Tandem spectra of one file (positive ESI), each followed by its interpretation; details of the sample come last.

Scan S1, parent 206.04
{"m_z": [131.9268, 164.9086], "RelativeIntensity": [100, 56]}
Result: Likely inorganic or metal-containing ion. A better scan would help confirm this. RT 599 s.

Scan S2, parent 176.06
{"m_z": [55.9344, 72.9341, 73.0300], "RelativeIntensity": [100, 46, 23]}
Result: Likely inorganic or metal-containing ion. A better scan would help confirm this. RT 609 s.

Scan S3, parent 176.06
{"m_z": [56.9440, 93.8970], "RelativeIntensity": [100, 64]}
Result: Likely inorganic or metal-containing ion. A better scan would help confirm this. RT 606 s.

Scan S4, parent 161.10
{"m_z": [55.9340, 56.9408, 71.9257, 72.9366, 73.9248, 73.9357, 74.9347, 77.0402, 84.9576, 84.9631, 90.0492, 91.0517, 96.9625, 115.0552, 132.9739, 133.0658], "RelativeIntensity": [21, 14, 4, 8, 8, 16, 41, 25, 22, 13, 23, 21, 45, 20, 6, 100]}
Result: Likely inorganic or metal-containing ion. A better scan would help confirm this. RT 607 s.

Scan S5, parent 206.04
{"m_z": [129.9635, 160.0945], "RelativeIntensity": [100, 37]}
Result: Likely inorganic or metal-containing ion. A better scan would help confirm this. RT 596 s.

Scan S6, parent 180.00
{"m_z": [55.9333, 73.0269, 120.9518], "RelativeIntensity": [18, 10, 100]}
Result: Likely inorganic or metal-containing ion. A better scan would help confirm this. RT 595 s.

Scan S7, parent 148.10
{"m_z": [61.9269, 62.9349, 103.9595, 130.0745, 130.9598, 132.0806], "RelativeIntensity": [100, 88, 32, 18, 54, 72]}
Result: Likely inorganic or metal-containing ion. RT 597 s.

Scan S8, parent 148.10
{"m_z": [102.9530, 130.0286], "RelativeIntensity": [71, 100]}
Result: Likely inorganic or metal-containing ion. A better scan would help confirm this. RT 609 s.

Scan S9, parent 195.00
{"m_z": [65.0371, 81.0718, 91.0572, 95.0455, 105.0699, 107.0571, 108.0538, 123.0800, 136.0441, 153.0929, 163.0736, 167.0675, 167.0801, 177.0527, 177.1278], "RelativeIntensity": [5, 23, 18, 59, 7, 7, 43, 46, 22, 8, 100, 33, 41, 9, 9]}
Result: Unassigned. RT 600 s.

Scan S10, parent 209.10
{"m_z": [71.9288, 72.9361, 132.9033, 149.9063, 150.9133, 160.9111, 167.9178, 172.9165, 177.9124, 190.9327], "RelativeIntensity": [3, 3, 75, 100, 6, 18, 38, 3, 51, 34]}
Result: Likely inorganic or metal-containing ion. RT 611 s.

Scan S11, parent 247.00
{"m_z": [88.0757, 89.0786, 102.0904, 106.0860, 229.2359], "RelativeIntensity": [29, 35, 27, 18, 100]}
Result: No confident match or formula. RT 606 s.

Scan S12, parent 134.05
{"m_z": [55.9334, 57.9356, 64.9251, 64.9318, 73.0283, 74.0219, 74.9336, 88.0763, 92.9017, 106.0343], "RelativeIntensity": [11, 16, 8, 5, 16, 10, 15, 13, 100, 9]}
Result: Likely inorganic or metal-containing ion. A better scan would help confirm this. RT 596 s.

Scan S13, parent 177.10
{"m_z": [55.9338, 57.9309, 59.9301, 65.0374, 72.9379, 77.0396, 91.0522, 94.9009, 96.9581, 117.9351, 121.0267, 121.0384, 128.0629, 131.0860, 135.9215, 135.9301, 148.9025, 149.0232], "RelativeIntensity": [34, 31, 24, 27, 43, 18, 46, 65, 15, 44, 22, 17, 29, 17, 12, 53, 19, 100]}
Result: Likely inorganic or metal-containing ion. A better scan would help confirm this. RT 602 s.

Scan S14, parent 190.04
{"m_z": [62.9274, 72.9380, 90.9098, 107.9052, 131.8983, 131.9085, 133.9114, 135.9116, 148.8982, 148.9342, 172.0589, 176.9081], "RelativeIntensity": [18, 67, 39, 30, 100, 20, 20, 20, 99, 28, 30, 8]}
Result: Likely inorganic or metal-containing ion. RT 599 s.

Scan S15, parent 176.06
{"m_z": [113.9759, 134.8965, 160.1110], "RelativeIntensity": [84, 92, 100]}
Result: Likely inorganic or metal-containing ion. A better scan would help confirm this. RT 596 s.

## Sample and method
Mass spectrometer: ABI Sciex 5600 TripleTOF
Study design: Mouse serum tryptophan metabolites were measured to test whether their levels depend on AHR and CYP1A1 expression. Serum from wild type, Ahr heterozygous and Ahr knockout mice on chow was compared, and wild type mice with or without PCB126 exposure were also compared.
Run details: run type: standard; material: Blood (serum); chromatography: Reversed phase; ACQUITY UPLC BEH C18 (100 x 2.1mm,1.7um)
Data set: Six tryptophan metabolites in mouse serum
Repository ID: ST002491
